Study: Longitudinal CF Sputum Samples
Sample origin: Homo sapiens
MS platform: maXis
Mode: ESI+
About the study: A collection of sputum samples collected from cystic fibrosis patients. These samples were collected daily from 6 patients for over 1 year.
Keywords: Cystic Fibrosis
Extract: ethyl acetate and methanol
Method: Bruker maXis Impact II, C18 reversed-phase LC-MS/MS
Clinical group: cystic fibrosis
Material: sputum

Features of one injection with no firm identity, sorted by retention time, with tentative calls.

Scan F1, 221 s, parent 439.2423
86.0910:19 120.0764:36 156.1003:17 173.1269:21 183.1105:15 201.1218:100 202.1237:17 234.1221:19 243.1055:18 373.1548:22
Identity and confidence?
Tentative composition C22H35N2O7+. A better scan would help confirm this. Some main peaks are unassigned, so the spectrum may be mixed.

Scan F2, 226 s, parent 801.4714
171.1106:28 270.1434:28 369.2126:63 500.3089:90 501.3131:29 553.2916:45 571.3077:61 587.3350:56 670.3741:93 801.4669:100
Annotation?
Tentative composition C36H65N8O12+. Confidence 0.56.
Peak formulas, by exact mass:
  m/z 270.1434 C12H20N3O4+
  m/z 553.2916 C20H41N8O10+
  m/z 587.3350 C21H47N8O11+
  m/z 670.3741 C30H52N7O10+
  m/z 801.4669 C36H65N8O12+ (precursor)

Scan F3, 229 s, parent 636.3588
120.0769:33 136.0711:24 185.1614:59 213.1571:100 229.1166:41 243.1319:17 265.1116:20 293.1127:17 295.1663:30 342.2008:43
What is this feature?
Tentative composition C31H50N5O9+. Confidence 0.81.
Peak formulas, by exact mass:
  m/z 120.0769 C3H10N3O2+
  m/z 136.0711 C3H10N3O3+
  m/z 243.1319 C9H17N5O3+•
  m/z 293.1127 C14H17N2O5+
  m/z 295.1663 C18H21N3O+•
  m/z 342.2008 C16H28N3O5+
Possible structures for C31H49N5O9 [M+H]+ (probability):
  0.09 CCC(C)C(NC(=O)C(CCC(=O)O)NC(=O)C(N)C(C)C)C(=O)NC(CC(C)C)C(=O)NC(Cc1ccc(O)cc1)C(=O)O
  0.05 CC(C)CC(N)C(=O)NC(C(=O)NC(CCC(=O)O)C(=O)NC(Cc1ccc(O)cc1)C(=O)NC(CC(C)C)C(=O)O)C(C)C (in silico)
  0.86 not listed

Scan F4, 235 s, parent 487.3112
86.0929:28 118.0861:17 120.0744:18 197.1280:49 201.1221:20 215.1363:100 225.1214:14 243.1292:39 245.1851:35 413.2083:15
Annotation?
Tentative composition C23H43N4O7+. Some main peaks are unassigned, so the spectrum may be mixed.

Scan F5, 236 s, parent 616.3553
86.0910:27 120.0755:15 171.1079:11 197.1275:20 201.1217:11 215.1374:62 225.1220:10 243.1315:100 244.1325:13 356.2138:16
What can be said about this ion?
Likely formula C28H49N5O10 ([M+H]+, ion C28H50N5O10+). A better scan would help confirm this. Confidence 0.85.
Peak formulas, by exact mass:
  m/z 120.0755 C3H10N3O2+
  m/z 197.1275 C10H17N2O2+
  m/z 225.1220 C11H17N2O3+
  m/z 243.1315 C9H17N5O3+•
  m/z 356.2138 C12H30N5O7+

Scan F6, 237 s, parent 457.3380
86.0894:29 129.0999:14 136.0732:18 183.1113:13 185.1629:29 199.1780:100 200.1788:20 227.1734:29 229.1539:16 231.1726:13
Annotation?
Tentative composition C23H45N4O5+. A better scan would help confirm this. Some main peaks are unassigned, so the spectrum may be mixed.

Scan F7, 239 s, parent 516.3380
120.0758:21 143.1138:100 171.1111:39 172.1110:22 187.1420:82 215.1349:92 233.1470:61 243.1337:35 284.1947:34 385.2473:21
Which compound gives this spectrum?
Likely formula C24H45N5O7 ([M+H]+, ion C24H46N5O7+). Confidence 0.92.
Peak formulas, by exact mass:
  m/z 120.0758 C3H10N3O2+
  m/z 172.1110 C12H14N+
  m/z 243.1337 C11H19N2O4+
  m/z 284.1947 C14H26N3O3+
  m/z 385.2473 C23H33N2O3+

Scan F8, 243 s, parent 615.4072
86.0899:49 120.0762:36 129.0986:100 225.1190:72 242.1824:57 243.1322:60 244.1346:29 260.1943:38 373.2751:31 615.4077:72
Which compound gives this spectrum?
Likely formula C29H54N6O8 ([M+H]+, ion C29H55N6O8+). Likely class: Carboxylic acids and derivatives. Confidence 0.90.
Peak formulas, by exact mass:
  m/z 120.0762 C3H10N3O2+
  m/z 225.1190 C6H17N4O5+
  m/z 615.4077 C29H55N6O8+ (precursor)

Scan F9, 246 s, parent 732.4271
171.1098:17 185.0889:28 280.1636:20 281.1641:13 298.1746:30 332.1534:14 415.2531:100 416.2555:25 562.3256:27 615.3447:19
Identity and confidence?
Likely formula C36H57N7O9 ([M+H]+, ion C36H58N7O9+). Confidence 0.89.
Peak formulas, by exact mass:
  m/z 281.1641 C18H21N2O+
  m/z 298.1746 C14H24N3O4+
  m/z 415.2531 C19H35N4O6+
  m/z 562.3256 C33H44N3O5+

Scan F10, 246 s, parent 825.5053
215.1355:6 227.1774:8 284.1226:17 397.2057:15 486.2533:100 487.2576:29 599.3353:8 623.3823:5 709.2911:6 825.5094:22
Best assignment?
Tentative composition C39H69N8O11+. Confidence 0.76.
Peak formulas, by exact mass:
  m/z 284.1226 C12H18N3O5+
  m/z 486.2533 C21H36N5O8+
  m/z 623.3823 C28H55N4O11+
  m/z 825.5094 C39H69N8O11+ (precursor)

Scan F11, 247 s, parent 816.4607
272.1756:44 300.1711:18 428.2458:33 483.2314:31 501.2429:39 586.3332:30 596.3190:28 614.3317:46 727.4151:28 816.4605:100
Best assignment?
Tentative composition C39H62N9O10+. Confidence 0.52.
Peak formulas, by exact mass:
  m/z 272.1756 C16H22N3O+
  m/z 816.4605 C39H62N9O10+ (precursor)

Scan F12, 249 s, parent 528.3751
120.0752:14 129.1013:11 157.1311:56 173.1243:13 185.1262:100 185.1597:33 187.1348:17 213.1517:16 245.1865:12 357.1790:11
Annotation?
Tentative composition C26H50N5O6+. A better scan would help confirm this. Confidence 0.71.
Peak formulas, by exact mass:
  m/z 129.1013 C6H13N2O+
  m/z 187.1348 C13H17N+•
  m/z 245.1865 C12H25N2O3+

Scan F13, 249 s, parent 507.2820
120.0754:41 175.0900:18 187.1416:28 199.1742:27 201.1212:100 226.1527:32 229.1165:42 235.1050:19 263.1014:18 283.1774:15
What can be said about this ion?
Tentative composition C25H39N4O7+. A better scan would help confirm this. Some main peaks are unassigned, so the spectrum may be mixed.

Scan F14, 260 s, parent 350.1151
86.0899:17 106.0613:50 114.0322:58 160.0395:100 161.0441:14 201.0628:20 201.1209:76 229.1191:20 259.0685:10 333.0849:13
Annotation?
Ion formula C16H20N3O4S+; adduct and structure open. A better scan would help confirm this.

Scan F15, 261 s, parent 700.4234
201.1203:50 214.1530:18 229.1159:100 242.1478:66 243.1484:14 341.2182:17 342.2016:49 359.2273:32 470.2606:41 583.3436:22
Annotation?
Likely formula C32H57N7O10 ([M+H]+, ion C32H58N7O10+). Confidence 0.89.
Peak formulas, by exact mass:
  m/z 229.1159 C8H15N5O3+•
  m/z 242.1478 C9H18N6O2+•
  m/z 341.2182 C16H29N4O4+
  m/z 359.2273 C16H31N4O5+
  m/z 470.2606 C21H36N5O7+
